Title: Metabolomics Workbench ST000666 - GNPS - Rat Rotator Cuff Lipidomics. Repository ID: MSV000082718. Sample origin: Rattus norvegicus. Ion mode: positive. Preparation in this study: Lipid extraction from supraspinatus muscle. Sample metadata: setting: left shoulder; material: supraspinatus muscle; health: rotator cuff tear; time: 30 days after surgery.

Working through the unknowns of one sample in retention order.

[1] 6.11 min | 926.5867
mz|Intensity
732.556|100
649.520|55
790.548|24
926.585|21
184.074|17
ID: Best ion formula, uncertain: C51H86NNaO10P+. Another ion of the same compound would help confirm this. Confidence 0.60.

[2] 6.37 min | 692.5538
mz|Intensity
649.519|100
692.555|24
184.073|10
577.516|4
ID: Likely inorganic or metal-containing ion. A better scan would help confirm this. Confidence 0.73.

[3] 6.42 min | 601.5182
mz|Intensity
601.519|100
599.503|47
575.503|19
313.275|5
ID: Candidate ion formulas, none certain: C39H69O4+ (86% of fragment height). The first would be C39H68O4 as [M+H]+. Under C39H69O4+: fragment formulas: 575.503 C37H67O4+, 313.275 C19H37O3+. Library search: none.

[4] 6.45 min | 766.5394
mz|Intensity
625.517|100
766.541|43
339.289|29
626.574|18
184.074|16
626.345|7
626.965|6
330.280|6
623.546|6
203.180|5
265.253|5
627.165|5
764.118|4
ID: Composition C43H77NO8P+; not identified further.

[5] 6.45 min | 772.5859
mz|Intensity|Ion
772.584|100|precursor
184.073|29|C5H15NO4P+
625.520|13|
339.291|4|C21H39O3+
770.142|2|
ID: Best ion formula, uncertain: C43H83NO8P+. Likely class: Glycerophospholipids. A better scan would help confirm this. Confidence 0.86.

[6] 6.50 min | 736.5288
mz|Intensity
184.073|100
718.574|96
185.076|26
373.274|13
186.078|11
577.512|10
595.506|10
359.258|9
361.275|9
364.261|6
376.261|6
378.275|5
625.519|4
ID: Best ion formula, uncertain: C42H75NO7P+.

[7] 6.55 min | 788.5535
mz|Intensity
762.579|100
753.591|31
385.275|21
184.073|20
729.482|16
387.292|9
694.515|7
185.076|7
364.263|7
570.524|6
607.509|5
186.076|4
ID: Best ion formula, uncertain: C44H80NNaO7P+. Another ion of the same compound would help confirm this.

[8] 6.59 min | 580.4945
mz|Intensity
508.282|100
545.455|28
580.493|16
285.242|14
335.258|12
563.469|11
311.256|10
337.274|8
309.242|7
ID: Composition C35H66NO5+; not identified further. Some main peaks are unassigned, so the spectrum may be mixed.

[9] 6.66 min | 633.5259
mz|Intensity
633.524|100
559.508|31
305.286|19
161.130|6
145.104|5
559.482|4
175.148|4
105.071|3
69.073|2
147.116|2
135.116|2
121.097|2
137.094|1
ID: By mass alone: 135.116 C10H15+, 121.097 C4H13N2O2+, 105.071 C8H9+. Formula: undetermined. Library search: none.

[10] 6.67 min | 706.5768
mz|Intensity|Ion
700.528|100|
706.574|49|precursor
311.258|31|C19H35O3+
337.272|29|C21H37O3+
184.073|20|C5H15NO4P+
559.508|17|C37H67O3+
390.277|14|C20H41NO4P+
313.273|13|C19H37O3+
364.264|12|
388.263|7|
633.524|4|C36H74O6P+ (C3H7NO lost)
ID: Best ion formula, uncertain: C39H81NO7P+. Likely class: Glycerophospholipids. Confidence 0.78.

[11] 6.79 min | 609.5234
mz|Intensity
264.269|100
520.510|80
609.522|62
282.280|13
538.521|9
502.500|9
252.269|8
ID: Candidate ion formulas, none certain: C36H69N2O5+ (95% of fragment height). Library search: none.

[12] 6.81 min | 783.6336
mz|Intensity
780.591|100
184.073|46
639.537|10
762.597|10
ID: Composition C45H88N2O6P+; not identified further.

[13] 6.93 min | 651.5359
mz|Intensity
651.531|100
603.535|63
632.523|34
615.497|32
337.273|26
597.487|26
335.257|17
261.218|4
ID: Best ion formula, uncertain: C43H71O4+.

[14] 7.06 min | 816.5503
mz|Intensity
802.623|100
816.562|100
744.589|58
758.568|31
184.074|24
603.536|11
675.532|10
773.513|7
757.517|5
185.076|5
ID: Best ion formula, uncertain: C45H80NNaO8P+. A better scan would help confirm this.

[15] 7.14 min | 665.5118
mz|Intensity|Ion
573.487|100|C37H65O4+ (C6H4O lost)
337.275|51|C21H37O3+
311.258|48|C19H35O3+
608.525|41|
591.497|25|
665.517|10|precursor
339.290|9|C21H39O3+
574.514|8|
309.242|4|C19H33O3+
ID: Best ion formula, uncertain: C43H69O5+. Another ion of the same compound would help confirm this. Confidence 0.81.

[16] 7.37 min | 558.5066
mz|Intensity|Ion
264.268|100|C18H34N+
548.541|90|
282.279|14|C18H36NO+
523.473|10|C33H63O4+ (H2O + NH3 lost)
252.269|8|C17H34N+
530.529|8|
285.243|5|C17H33O3+
ID: Best ion formula, uncertain: C33H68NO5+. A better scan would help confirm this. Confidence 0.78.

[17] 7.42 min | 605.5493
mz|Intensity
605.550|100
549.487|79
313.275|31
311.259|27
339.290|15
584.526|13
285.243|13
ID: Precursor loses C4H8 to 549.487. Candidate ion formulas, none certain: C39H73O4+ (80% of fragment height). Under C39H73O4+: fragment formulas: 549.487 C35H65O4+, 339.290 C21H39O3+, 313.275 C19H37O3+, 311.259 C19H35O3+, 285.243 C17H33O3+. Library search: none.

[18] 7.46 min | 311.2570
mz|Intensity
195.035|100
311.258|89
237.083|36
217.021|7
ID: Best ion formula, uncertain: C19H35O3+. May be an in-source fragment. Some main peaks are unassigned, so the spectrum may be mixed.

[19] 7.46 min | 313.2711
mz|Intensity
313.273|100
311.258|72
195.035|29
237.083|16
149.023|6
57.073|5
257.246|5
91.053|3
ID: Best ion formula, uncertain: C19H37O3+.

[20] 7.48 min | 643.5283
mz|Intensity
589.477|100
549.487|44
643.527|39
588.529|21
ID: Best ion formula, uncertain: C41H71O5+. A better scan would help confirm this. Some main peaks are unassigned, so the spectrum may be mixed.

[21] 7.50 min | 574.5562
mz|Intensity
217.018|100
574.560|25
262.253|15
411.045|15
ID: Composition C38H72NO2+; not identified further. A better scan would help confirm this. Some main peaks are unassigned, so the spectrum may be mixed.

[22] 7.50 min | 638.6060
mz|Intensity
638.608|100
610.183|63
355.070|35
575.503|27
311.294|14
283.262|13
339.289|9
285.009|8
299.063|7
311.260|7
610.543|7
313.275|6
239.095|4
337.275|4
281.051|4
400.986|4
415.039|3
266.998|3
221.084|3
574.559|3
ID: Best ion formula, uncertain: C40H80NO4+. A better scan would help confirm this.
